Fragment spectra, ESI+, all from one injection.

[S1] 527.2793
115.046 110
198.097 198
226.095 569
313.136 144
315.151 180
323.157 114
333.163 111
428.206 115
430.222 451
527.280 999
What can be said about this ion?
Tentative formulas, best first: C26H43N2O7S+ (score 0.11, explains 96%). Elutes at 0.9 min.

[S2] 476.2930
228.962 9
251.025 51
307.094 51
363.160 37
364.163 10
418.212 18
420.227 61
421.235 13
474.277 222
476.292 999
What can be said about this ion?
Tentative formulas, best first: C29H38N3O3+ (score 0.17, explains 83%). Neutral losses: C4H8 to 420.227. Elutes at 5.8 min.

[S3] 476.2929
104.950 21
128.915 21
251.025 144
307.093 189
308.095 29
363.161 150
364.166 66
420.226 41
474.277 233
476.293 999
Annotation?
Tentative formulas, best first: C29H38N3O3+ (score 0.13, explains 64%). Elutes at 5.8 min.

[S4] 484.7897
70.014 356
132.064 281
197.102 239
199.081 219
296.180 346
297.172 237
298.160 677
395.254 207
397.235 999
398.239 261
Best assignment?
Low-mass fragments fit 132.064 C5H10NO3+. Elutes at 3.7 min.

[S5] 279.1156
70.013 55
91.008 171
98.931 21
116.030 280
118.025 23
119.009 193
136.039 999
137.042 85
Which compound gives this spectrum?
Tentative formulas, best first: C14H19N2O2S+ (score 0.10, explains 62%). Elutes at 0.7 min.

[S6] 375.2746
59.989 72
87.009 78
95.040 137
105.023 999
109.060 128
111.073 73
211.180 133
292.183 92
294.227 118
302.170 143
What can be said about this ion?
Ion formula probably C20H39O6+. Some main peaks are unassigned, so the spectrum may be mixed. Elutes at 4.5 min.

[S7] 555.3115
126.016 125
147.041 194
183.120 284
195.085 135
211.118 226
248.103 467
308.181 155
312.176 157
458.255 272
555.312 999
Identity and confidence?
Unknown. Elutes at 1.8 min.

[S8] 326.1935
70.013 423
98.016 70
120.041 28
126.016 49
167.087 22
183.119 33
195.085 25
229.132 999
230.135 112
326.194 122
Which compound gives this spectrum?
No confident match or formula. Elutes at 1.9 min.

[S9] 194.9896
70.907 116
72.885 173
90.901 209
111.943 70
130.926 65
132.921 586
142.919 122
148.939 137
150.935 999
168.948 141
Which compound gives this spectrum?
Likely inorganic or metal-containing ion. Elutes at 0.1 min.

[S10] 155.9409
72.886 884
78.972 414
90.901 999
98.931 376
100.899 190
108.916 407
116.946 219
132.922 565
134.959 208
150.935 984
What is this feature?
Likely inorganic or metal-containing ion. Elutes at 0.0 min.

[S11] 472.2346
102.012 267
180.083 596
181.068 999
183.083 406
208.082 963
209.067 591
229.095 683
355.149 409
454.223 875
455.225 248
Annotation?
Neutral losses: H2O to 454.223. Elutes at 1.2 min.

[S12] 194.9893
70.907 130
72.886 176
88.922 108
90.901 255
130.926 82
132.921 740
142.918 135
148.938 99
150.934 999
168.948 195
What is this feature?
Likely inorganic or metal-containing ion. Elutes at 0.1 min.

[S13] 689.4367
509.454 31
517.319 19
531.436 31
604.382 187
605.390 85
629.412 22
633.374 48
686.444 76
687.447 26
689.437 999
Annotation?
Neutral losses: C4H8 to 633.374, C2H4O2 to 629.412. Elutes at 6.3 min.

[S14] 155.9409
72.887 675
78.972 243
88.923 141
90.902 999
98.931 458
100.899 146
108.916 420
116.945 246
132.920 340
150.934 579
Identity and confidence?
Likely inorganic or metal-containing ion. Elutes at 0.2 min.

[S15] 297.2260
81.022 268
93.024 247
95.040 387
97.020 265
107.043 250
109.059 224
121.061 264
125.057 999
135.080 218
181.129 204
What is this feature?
No confident match or formula. Elutes at 5.4 min.

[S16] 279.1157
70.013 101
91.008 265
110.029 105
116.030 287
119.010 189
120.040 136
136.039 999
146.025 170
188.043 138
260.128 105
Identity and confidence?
Tentative formulas, best first: C14H16FN2O3+ (score 0.13, explains 42%). Elutes at 0.8 min.

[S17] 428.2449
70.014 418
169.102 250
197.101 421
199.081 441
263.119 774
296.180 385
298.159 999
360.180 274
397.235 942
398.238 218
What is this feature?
Neutral losses: C5H8 to 360.180. Low-mass fragments fit 169.102 C13H13+. Elutes at 3.4 min.

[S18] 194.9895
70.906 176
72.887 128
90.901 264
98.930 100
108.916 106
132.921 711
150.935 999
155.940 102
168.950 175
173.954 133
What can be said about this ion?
Likely inorganic or metal-containing ion. Elutes at 0.0 min.

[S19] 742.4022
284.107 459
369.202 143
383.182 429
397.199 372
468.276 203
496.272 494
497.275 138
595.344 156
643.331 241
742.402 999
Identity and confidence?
Unassigned. Elutes at 2.7 min.

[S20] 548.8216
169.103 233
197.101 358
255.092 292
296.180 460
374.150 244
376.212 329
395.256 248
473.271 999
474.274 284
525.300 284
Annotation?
No confident match or formula. Elutes at 3.6 min.

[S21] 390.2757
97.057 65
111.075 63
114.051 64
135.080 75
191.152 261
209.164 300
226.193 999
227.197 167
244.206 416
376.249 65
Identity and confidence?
Tentative formulas, best first: C22H36N3O3+ (score 0.22, explains 65%). Elutes at 4.4 min.

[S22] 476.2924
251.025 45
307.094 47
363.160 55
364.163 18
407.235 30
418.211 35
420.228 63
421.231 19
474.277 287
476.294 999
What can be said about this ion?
Tentative formulas, best first: C29H38N3O3+ (score 0.11, explains 78%). Neutral losses: C4H8 to 420.228. Elutes at 5.9 min.

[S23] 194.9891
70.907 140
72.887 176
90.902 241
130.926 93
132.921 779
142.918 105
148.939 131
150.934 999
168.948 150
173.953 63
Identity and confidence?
Likely inorganic or metal-containing ion. Elutes at 0.1 min.

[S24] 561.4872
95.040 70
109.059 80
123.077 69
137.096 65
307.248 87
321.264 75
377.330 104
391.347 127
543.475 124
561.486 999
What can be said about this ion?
Neutral losses: H2O to 543.475. Elutes at 5.2 min.

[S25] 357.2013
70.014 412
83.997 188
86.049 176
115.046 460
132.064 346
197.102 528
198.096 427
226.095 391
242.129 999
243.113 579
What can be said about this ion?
Tentative formulas, best first: C17H29N2O6+ (score 0.32, explains 60%). Low-mass fragments fit 132.064 C5H10NO3+. Elutes at 1.7 min.

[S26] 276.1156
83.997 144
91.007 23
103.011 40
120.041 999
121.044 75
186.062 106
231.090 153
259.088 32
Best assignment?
Unassigned. Elutes at 1.6 min.

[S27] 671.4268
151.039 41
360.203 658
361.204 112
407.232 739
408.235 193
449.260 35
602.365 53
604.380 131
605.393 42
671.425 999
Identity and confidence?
Tentative formulas, best first: C36H60N2NaO8+ (score 0.11, explains 93%). Elutes at 6.3 min.

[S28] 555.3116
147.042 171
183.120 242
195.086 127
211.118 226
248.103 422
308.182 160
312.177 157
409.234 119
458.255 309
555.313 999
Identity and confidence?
No confident match or formula. Elutes at 1.7 min.

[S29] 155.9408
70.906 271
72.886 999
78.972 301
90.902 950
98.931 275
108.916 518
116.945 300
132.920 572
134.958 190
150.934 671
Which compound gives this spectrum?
Likely inorganic or metal-containing ion. Elutes at 0.1 min.

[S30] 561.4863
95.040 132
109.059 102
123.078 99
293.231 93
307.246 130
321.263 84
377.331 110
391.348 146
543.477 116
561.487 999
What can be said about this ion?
Neutral losses: H2O to 543.477. Elutes at 5.2 min.

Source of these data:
Source: Pseudomonas fluorescens
Acquired on: impact HD
Study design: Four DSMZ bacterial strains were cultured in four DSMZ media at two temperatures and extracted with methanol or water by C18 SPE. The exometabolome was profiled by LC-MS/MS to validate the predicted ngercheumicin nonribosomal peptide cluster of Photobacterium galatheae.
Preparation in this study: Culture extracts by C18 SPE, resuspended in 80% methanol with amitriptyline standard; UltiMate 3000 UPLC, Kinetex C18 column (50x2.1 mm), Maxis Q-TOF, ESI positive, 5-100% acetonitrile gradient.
Medium: DSMZ medium 535
Strain: DSM 106121
Setting: growth temperature 28 C
Extract: methanol
Title: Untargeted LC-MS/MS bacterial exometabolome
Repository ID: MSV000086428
